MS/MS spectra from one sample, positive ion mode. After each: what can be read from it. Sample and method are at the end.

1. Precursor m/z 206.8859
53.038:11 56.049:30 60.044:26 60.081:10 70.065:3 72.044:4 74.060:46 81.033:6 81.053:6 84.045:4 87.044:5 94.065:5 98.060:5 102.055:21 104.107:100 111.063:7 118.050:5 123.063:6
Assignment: Unassigned. It comes off at 47 s.

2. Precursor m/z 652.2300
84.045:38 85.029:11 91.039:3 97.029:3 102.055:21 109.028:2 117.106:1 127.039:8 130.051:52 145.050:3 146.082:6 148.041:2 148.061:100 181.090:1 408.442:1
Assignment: Small ions: 148.061 C6H6N5+, 102.055 C4H8NO2+, 85.029 C4H5O2+, 84.045 C4H6NO+. It comes off at 49 s.

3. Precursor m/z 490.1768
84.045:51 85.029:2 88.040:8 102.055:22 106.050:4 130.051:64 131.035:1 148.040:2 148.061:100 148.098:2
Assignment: Reads as magnesium adduct ion (MgC17H30N4O11+). (p = 0.56). It comes off at 50 s.

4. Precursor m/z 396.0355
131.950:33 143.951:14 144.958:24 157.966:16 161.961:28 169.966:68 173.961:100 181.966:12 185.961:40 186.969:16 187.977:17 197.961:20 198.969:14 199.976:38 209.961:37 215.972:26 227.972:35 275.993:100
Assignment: Reads as inorganic or metal-containing ion. (p = 0.80). It comes off at 51 s.

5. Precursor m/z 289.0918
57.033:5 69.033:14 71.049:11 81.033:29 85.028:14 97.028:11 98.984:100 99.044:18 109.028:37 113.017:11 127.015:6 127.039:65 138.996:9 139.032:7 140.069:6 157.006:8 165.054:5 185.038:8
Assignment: Precursor loses C6H10O5 to 127.039, C6H12O6 to 109.028. Tentative composition C12H17O8+. (p = 0.58). It comes off at 51 s.

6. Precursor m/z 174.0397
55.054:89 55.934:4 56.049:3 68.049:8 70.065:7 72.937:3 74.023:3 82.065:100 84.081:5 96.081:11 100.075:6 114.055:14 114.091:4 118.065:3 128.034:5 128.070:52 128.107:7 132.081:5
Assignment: Tentative composition C6H8NO5+. (p = 0.81). It comes off at 52 s.
Ranked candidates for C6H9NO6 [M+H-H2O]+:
- 2-amino-3-(2-carboxyacetyl)oxypropanoic acid, NC(COC(=O)CC(=O)O)C(=O)O: 0.15
- O=C(O)CC(=O)NC(CO)C(=O)O (in silico): 0.07
- other: 0.78

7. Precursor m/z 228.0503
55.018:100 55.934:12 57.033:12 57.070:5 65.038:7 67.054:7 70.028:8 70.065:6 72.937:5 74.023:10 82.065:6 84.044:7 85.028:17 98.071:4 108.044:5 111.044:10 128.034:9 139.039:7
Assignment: Tentative composition C9H10NO6+. (p = 0.78). It comes off at 52 s.

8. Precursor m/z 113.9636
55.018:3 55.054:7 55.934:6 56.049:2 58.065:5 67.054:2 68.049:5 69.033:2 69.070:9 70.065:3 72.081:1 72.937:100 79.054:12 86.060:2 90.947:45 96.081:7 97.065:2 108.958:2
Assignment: Reads as iron adduct ion (FeC2H4NO+). (p = 0.97). It comes off at 53 s.

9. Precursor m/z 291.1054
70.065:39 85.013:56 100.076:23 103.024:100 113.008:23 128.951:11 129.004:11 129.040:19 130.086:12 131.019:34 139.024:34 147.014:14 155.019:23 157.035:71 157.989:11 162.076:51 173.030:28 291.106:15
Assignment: Small ions: 130.086 C6H12NO2+, 100.076 C5H10NO+, 70.065 C4H8N+. It comes off at 55 s.

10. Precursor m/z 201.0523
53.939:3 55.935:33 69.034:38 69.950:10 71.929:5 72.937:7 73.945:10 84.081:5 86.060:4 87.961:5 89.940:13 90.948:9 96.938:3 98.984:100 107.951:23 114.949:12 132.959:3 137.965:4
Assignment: Ion C5H14O6P+, likely [M+H]+ of C5H13O6P; structure open. This spectrum alone may not be enough to confirm it. (p = 0.70). It comes off at 55 s.
Ranked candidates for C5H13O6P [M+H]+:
- 2,3-dihydroxypropyl ethyl hydrogen phosphate, CCOP(=O)(O)OCC(O)CO: 0.28
- 1,3-dihydroxypropan-2-yl ethyl hydrogen phosphate, CCOP(=O)(O)OC(CO)CO: 0.14
- other: 0.58

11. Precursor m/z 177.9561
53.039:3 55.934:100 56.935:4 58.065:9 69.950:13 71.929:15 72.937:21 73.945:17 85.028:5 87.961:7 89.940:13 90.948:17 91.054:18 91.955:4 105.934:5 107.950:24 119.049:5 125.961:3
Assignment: Reads as inorganic or metal-containing ion. (p = 0.80). It comes off at 56 s.

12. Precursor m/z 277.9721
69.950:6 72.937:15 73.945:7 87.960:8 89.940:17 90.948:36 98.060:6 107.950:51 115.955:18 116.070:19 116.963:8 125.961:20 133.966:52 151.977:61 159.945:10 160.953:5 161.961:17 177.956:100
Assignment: Reads as inorganic or metal-containing ion. (p = 0.80). It comes off at 56 s.

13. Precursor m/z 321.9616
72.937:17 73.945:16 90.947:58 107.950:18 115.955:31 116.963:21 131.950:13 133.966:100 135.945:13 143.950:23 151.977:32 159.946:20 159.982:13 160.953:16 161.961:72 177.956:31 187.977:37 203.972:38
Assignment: Reads as inorganic or metal-containing ion. (p = 0.80). It comes off at 56 s.

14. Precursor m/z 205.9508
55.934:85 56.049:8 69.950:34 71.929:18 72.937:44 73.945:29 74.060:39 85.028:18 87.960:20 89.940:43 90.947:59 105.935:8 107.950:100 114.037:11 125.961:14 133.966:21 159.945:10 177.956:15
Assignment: Reads as inorganic or metal-containing ion. (p = 0.80). It comes off at 56 s.

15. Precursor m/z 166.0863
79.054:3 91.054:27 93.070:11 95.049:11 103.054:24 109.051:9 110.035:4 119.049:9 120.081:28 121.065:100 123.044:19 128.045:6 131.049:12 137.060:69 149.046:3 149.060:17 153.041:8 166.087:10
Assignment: Precursor loses NH3 to 149.060, CH3NO to 121.065, CH2O2 to 120.081, C2H5NO2 to 91.054. Tentatively Norsalsolinol, Oc1cc2c(cc1O)CNCC2 (C9H11NO2, [M+H]+). Class: Tetrahydroisoquinolines. (p = 0.60). It comes off at 57 s.
Ranked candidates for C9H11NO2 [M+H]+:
- Norsalsolinol, Oc1cc2c(cc1O)CNCC2: 0.60
- 5-methyl-2,3-dihydro-1H-isoindole-4,6-diol, Cc1c(O)cc2c(c1O)CNC2: 0.07
- 3-(azetidin-3-yl)benzene-1,2-diol, Oc1cccc(C2CNC2)c1O: 0.07
- 1,2,3,4-tetrahydroisoquinoline-7,8-diol, Oc1ccc2c(c1O)CNCC2: 0.04
- other: 0.22

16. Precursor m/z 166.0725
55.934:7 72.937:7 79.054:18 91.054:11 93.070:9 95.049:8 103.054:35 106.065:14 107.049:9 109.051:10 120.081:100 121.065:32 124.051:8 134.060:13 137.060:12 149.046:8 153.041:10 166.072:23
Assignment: The ion is C6H8N5O+. This scan alone may not settle the call. Some main peaks are unassigned, so the spectrum may be mixed. It comes off at 58 s.

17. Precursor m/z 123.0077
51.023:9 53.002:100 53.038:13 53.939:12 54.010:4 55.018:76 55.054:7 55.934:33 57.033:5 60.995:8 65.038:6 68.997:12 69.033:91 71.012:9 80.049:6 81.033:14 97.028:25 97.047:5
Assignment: Tentative composition C6H3O3+. Some main peaks are unassigned, so the spectrum may be mixed. It comes off at 59 s.

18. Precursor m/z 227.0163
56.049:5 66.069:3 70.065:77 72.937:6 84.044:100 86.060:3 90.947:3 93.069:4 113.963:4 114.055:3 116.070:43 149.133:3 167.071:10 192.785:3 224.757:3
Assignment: Not annotated. It comes off at 59 s.

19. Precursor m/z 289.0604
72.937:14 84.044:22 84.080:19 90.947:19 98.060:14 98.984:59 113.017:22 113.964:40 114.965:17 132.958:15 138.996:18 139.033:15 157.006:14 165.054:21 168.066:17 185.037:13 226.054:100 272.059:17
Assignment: Small ions: 168.066 C8H10NO3+, 98.060 C5H8NO+, 84.080 C5H10N+, 84.044 C4H6NO+. It comes off at 60 s.

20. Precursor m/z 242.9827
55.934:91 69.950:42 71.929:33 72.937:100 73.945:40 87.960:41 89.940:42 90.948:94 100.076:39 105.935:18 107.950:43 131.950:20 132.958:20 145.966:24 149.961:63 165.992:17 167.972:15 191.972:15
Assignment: Reads as inorganic or metal-containing ion. (p = 0.80). It comes off at 60 s.

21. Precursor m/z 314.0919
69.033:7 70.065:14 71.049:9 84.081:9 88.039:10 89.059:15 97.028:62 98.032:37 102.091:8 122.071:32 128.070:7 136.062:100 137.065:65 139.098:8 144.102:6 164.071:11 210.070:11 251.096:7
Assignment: [M+H]+ of C11H15N5O4S; a weak lead is 5'-Deoxy-5'-(methylsulfinyl)adenosine, C[S+]([O-])CC1OC(n2cnc3c(N)ncnc32)C(O)C1O or something close to it. Class: 5'-deoxyribonucleosides. (p = 0.66). It comes off at 60 s.
Ranked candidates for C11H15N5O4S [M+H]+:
- 5'-Deoxy-5'-(methylsulfinyl)adenosine, C[S+]([O-])CC1OC(n2cnc3c(N)ncnc32)C(O)C1O: 0.33
- other: 0.67

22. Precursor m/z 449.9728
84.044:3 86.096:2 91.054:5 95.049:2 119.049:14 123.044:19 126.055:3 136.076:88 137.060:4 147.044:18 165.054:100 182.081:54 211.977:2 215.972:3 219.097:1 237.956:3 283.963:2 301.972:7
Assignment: Reads as inorganic or metal-containing ion. This scan alone may not settle the call. (p = 0.78). It comes off at 60 s.

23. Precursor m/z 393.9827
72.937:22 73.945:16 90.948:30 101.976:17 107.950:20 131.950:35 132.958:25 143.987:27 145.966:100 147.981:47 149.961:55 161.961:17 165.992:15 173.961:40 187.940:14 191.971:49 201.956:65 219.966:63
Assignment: Reads as inorganic or metal-containing ion. (p = 0.80). It comes off at 61 s.

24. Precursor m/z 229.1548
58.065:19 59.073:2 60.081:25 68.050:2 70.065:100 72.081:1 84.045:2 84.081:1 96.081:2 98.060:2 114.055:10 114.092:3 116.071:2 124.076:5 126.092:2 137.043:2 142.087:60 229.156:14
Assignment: Tentatively Tmap, CC(C(=O)N1CCCC1C(=O)[O-])[N+](C)(C)C (C11H21N2O3, [M]+). Class: Carboxylic acids and derivatives. (p = 0.69). It comes off at 61 s.
Ranked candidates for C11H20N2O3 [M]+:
- Tmap, CC(C(=O)N1CCCC1C(=O)[O-])[N+](C)(C)C: 0.69
- other: 0.31

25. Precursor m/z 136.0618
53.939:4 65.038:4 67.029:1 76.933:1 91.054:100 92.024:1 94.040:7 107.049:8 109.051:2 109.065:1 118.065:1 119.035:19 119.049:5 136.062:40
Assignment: Precursor loses NH3 to 119.035. The ion is C5H6N5+. Some main peaks are unassigned, so the spectrum may be mixed. It comes off at 61 s.

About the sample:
Sample origin: Piper
Mass spectrometer: Orbitrap ID-X
Preparation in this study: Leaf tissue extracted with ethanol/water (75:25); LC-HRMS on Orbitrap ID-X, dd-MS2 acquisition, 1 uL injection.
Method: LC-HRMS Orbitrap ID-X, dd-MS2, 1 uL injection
Material: leaf
Extract: ethanol/water 75:25
Project: Piper Plants LC-HRMS Screening
Accession: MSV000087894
